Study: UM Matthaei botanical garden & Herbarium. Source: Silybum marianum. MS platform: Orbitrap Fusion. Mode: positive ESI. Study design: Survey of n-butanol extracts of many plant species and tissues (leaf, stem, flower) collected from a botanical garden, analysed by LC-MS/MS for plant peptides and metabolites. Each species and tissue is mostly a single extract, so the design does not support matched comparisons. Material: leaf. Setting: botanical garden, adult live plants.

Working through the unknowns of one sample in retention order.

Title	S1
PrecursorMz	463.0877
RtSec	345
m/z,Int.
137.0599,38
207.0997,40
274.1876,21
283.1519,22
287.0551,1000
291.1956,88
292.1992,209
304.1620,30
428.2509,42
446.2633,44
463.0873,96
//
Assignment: [M+H]+ of C21H18O12; a weak lead is Luteolin 7-glucuronide, O=C(O)C1OC(Oc2cc(O)c3c(=O)cc(-c4ccc(O)c(O)c4)oc3c2)C(O)C(O)C1O or something close to it. Confidence 0.52.
Peak formulas, by exact mass: 287.0551 C15H11O6+ | 463.0873 precursor
Possible structures (probability): Scutellarein-7-glucuronide, O=C(O)C1OC(Oc2cc3oc(-c4ccc(O)cc4)cc(=O)c3c(O)c2O)C(O)C(O)C1O as [M+H]+, p=17% | Luteolin 7-glucuronide, O=C(O)C1OC(Oc2cc(O)c3c(=O)cc(-c4ccc(O)c(O)c4)oc3c2)C(O)C(O)C1O as [M+H]+, p=13% | O=C(O)C1OC(Oc2cc3c(O)cc(O)cc3[o+]c2-c2ccc(O)c(O)c2)C(O)C(O)C1O as [M]+, p=7% | O=C(O)C1OC(Oc2cc(O)c3cc(O)c(-c4ccc(O)c(O)c4)[o+]c3c2)C(O)C(O)C1O as [M]+, p=6% | not listed, p=57%

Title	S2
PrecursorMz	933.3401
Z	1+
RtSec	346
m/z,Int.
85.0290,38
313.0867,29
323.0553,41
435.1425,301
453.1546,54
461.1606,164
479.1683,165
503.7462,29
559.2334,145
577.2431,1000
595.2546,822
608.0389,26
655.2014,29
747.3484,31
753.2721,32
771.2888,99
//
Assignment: Best ion formula, uncertain: C45H57O21+. Confidence 0.65.
Peak formulas, by exact mass: 323.0553 C18H11O6+ | 435.1425 C25H23O7+ | 453.1546 C25H25O8+ | 461.1606 C27H25O7+ | 479.1683 C27H27O8+ | 559.2334 C33H35O8+ | 577.2431 C33H37O9+ | 595.2546 C33H39O10+ | 771.2888 C39H47O16+

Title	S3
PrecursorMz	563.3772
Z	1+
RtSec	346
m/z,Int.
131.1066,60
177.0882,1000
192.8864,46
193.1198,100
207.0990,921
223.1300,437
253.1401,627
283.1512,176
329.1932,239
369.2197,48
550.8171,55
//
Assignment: Tentative formulas, best first: C27H56NaO10+ 0.57. Top candidate: [M+Na]+ of C27H56O10. Assuming C27H56NaO10+: peaks explained: 329.1932 C15H30NaO6+, 131.1066 C7H15O2+.

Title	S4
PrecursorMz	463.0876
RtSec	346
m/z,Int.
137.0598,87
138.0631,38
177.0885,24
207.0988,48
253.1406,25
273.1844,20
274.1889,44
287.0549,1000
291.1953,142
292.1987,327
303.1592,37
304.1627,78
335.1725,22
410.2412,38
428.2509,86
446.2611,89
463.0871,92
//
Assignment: [M+H]+ of C21H18O12; a weak lead is Luteolin 7-glucuronide, O=C(O)C1OC(Oc2cc(O)c3c(=O)cc(-c4ccc(O)c(O)c4)oc3c2)C(O)C(O)C1O or something close to it. Confidence 0.52.
Peak formulas, by exact mass: 137.0598 C8H9O2+ | 287.0549 C15H11O6+ | 463.0871 precursor
Possible structures (probability): Scutellarein-7-glucuronide, O=C(O)C1OC(Oc2cc3oc(-c4ccc(O)cc4)cc(=O)c3c(O)c2O)C(O)C(O)C1O as [M+H]+, p=17% | Luteolin 7-glucuronide, O=C(O)C1OC(Oc2cc(O)c3c(=O)cc(-c4ccc(O)c(O)c4)oc3c2)C(O)C(O)C1O as [M+H]+, p=13% | O=C(O)C1OC(Oc2cc3c(O)cc(O)cc3[o+]c2-c2ccc(O)c(O)c2)C(O)C(O)C1O as [M]+, p=7% | O=C(O)C1OC(Oc2cc(O)c3cc(O)c(-c4ccc(O)c(O)c4)[o+]c3c2)C(O)C(O)C1O as [M]+, p=6% | not listed, p=57%

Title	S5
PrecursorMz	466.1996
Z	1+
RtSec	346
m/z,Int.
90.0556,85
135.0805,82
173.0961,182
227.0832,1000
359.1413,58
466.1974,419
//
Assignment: By mass alone: 135.0805 C9H11O+, 90.0556 C3H8NO2+.

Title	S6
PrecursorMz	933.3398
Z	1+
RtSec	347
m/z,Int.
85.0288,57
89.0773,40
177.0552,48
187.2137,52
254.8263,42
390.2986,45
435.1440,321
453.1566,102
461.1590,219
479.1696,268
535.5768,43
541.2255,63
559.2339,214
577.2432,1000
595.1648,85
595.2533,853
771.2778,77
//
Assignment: Best ion formula, uncertain: C45H57O21+. Confidence 0.65.
Peak formulas, by exact mass: 85.0288 C4H5O2+ | 177.0552 C10H9O3+ | 435.1440 C25H23O7+ | 453.1566 C25H25O8+ | 461.1590 C27H25O7+ | 479.1696 C27H27O8+ | 559.2339 C33H35O8+ | 577.2432 C33H37O9+ | 595.1648 C27H31O15+ | 595.2533 C33H39O10+

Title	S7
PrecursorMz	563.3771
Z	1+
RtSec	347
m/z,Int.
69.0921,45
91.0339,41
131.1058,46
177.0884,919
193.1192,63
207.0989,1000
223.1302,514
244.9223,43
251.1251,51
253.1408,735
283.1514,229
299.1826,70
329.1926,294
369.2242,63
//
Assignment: Tentative formulas, best first: C27H56NaO10+ 0.56. Top candidate: [M+Na]+ of C27H56O10. Assuming C27H56NaO10+: assigned ions: 329.1926 C15H30NaO6+, 299.1826 C14H28NaO5+.

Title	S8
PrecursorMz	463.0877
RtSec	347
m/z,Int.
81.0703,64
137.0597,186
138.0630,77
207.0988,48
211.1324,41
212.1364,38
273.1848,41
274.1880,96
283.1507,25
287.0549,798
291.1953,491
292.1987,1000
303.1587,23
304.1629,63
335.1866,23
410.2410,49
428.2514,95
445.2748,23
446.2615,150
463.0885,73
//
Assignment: Composition C21H19O12+; not identified further.

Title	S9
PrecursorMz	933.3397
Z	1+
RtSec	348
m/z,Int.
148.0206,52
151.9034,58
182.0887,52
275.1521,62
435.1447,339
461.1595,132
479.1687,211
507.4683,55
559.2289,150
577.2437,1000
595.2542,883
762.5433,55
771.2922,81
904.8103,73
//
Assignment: Best ion formula, uncertain: C45H57O21+. Confidence 0.65.
Peak formulas, by exact mass: 435.1447 C25H23O7+ | 461.1595 C27H25O7+ | 479.1687 C27H27O8+ | 577.2437 C33H37O9+ | 595.2542 C33H39O10+

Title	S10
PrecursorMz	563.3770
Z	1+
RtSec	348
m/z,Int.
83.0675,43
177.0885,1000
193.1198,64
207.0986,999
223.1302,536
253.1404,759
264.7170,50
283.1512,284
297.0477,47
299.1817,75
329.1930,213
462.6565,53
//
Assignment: Tentative formulas, best first: C27H56NaO10+ 0.58. Top candidate: [M+Na]+ of C27H56O10. Assuming C27H56NaO10+: fragments: 329.1930 C15H30NaO6+, 299.1817 C14H28NaO5+.

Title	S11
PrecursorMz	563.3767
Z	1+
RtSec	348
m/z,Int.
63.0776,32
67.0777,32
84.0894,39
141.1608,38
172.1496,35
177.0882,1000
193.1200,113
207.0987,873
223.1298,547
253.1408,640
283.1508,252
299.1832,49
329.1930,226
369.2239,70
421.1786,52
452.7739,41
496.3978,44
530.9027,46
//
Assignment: Tentative formulas, best first: C27H56NaO10+ 0.60. Top candidate: [M+Na]+ of C27H56O10. Assuming C27H56NaO10+: fragments: 329.1930 C15H30NaO6+, 299.1832 C14H28NaO5+.

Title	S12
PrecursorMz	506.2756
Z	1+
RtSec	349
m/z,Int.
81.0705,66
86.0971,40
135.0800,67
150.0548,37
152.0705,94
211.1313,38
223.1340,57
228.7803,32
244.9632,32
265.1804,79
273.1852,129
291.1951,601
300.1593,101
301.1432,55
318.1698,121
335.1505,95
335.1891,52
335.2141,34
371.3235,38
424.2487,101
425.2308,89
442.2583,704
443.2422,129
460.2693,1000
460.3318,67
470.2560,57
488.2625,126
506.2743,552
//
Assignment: Best ion formula, uncertain: C27H40NO8+. Confidence 0.69.
Peak formulas, by exact mass: 81.0705 C6H9+ | 135.0800 C9H11O+ | 152.0705 C8H10NO2+ | 223.1340 C13H19O3+ | 265.1804 C16H25O3+ | 273.1852 C18H25O2+ | 291.1951 C18H27O3+ | 300.1593 C18H22NO3+ | 301.1432 C18H21O4+ | 318.1698 C18H24NO4+ | 335.1505 C18H23O6+ | 424.2487 C26H34NO4+ loss of CH6O4 | 425.2308 C26H33O5+ loss of CH7NO3 | 442.2583 C26H36NO5+ loss of CH2O2 + H2O | 443.2422 C26H35O6+ loss of CH5NO2 | 460.2693 C26H38NO6+ loss of CH2O2 | 470.2560 C27H36NO6+ loss of 2 H2O | 488.2625 C27H38NO7+ loss of H2O | 506.2743 precursor

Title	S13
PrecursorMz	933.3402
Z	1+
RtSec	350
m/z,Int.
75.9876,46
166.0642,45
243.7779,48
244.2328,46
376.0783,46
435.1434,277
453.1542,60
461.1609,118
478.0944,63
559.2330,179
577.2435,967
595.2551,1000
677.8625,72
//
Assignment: Best ion formula, uncertain: C45H57O21+. Confidence 0.65.
Peak formulas, by exact mass: 435.1434 C25H23O7+ | 453.1542 C25H25O8+ | 461.1609 C27H25O7+ | 559.2330 C33H35O8+ | 577.2435 C33H37O9+ | 595.2551 C33H39O10+

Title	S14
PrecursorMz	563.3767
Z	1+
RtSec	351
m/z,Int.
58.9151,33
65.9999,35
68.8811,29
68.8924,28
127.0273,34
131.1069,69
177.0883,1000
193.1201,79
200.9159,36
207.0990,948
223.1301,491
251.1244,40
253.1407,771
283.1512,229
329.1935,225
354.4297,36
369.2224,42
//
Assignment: Tentative formulas, best first: C27H56NaO10+ 0.62. Top candidate: [M+Na]+ of C27H56O10. Assuming C27H56NaO10+: main product ions: 329.1935 C15H30NaO6+, 131.1069 C7H15O2+.

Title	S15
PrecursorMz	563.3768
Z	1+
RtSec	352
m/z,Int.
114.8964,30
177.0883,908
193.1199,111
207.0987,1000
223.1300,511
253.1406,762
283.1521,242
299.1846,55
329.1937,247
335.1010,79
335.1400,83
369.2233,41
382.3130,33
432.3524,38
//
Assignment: Tentative formulas, best first: C27H56NaO10+ 0.56. Top candidate: [M+Na]+ of C27H56O10.
